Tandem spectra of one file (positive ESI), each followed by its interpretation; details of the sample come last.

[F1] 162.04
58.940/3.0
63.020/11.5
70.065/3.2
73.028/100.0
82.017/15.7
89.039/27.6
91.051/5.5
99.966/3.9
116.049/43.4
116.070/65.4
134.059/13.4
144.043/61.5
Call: Small ions: 73.028 C3H5O2+. Retention 4.6 min.

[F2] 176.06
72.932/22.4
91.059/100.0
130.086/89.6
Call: Likely inorganic or metal-containing ion. A better scan would help confirm this. Estimated probability 0.78. Retention 4.6 min.

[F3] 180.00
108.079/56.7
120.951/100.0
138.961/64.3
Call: Likely inorganic or metal-containing ion. A better scan would help confirm this. Estimated probability 0.78. Retention 4.7 min.

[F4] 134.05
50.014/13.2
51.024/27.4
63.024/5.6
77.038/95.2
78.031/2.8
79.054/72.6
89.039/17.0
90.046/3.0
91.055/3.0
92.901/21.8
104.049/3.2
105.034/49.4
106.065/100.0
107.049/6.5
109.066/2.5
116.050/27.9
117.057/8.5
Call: Likely inorganic or metal-containing ion. A better scan would help confirm this. Estimated probability 0.78. Retention 4.7 min.

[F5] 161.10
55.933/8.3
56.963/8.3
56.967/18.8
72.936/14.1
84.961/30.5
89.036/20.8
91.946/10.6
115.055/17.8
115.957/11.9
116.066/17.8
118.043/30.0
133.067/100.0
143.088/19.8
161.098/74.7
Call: Likely inorganic or metal-containing ion. A better scan would help confirm this. Estimated probability 0.78. Retention 4.7 min.

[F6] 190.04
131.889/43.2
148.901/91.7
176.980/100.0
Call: Likely inorganic or metal-containing ion. A better scan would help confirm this. Estimated probability 0.78. Retention 4.8 min.

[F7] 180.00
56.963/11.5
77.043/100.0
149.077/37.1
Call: Likely inorganic or metal-containing ion. A better scan would help confirm this. Estimated probability 0.78. Retention 4.8 min.

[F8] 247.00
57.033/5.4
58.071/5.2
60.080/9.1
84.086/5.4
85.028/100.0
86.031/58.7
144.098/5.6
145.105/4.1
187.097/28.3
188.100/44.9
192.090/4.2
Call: Small ions: 57.033 C3H5O+. Retention 4.8 min.

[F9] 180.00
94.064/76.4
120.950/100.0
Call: Likely inorganic or metal-containing ion. A better scan would help confirm this. Estimated probability 0.78. Retention 4.8 min.

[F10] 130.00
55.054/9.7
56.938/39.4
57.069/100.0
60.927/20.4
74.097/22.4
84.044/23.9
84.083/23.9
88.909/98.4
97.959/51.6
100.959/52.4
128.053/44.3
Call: Likely inorganic or metal-containing ion. A better scan would help confirm this. Estimated probability 0.78. Retention 4.9 min.

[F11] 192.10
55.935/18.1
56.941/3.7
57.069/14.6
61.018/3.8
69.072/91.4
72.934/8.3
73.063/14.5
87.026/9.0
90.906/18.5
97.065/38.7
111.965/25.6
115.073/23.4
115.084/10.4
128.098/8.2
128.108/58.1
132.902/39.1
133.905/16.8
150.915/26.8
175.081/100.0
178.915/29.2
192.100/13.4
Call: Likely inorganic or metal-containing ion. A better scan would help confirm this. Estimated probability 0.78. Retention 4.9 min.

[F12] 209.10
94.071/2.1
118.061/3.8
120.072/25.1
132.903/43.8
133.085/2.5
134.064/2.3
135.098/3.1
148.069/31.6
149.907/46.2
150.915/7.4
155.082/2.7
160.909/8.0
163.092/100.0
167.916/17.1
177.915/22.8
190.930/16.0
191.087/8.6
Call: Likely inorganic or metal-containing ion. A better scan would help confirm this. Estimated probability 0.78. The spectrum may be mixed. Retention 4.9 min.

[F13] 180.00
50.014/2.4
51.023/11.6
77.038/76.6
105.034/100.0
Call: Likely inorganic or metal-containing ion. A better scan would help confirm this. Estimated probability 0.78. Retention 5.0 min.

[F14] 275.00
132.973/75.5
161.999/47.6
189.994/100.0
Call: Likely inorganic or metal-containing ion. A better scan would help confirm this. Estimated probability 0.78. Retention 5.0 min.

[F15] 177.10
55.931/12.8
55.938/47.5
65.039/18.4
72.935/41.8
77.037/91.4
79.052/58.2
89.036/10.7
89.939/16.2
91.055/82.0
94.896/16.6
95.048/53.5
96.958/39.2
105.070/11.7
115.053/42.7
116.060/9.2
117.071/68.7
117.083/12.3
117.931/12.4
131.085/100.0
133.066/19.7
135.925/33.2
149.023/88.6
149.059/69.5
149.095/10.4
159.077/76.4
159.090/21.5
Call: Small ions: 65.039 C5H5+. Retention 5.0 min.

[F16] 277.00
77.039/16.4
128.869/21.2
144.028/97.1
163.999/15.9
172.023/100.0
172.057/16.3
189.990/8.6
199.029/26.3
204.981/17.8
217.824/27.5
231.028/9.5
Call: Likely inorganic or metal-containing ion. A better scan would help confirm this. Estimated probability 0.78. Retention 5.0 min.

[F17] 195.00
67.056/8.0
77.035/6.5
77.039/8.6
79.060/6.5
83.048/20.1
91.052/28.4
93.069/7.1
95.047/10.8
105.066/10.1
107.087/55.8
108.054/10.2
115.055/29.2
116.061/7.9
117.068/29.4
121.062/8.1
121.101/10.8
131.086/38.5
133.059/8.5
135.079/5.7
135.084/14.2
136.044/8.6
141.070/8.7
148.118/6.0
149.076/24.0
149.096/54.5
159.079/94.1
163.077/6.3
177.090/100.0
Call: No annotation. Retention 5.0 min.

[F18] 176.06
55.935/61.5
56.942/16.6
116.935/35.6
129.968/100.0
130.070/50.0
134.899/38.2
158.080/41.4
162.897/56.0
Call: Likely inorganic or metal-containing ion. A better scan would help confirm this. Estimated probability 0.78. Retention 5.0 min.

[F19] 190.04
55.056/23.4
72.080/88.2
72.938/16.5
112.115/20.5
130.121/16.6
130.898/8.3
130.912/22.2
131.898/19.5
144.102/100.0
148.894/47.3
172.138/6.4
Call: Likely inorganic or metal-containing ion. A better scan would help confirm this. Estimated probability 0.78. Retention 5.1 min.

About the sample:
Source: Mus musculus
MS platform: ABI Sciex 5600 TripleTOF
Material: serum
Treatment: none (chow diet)
Genotype: Ahr knockout (Ahr-/-)
This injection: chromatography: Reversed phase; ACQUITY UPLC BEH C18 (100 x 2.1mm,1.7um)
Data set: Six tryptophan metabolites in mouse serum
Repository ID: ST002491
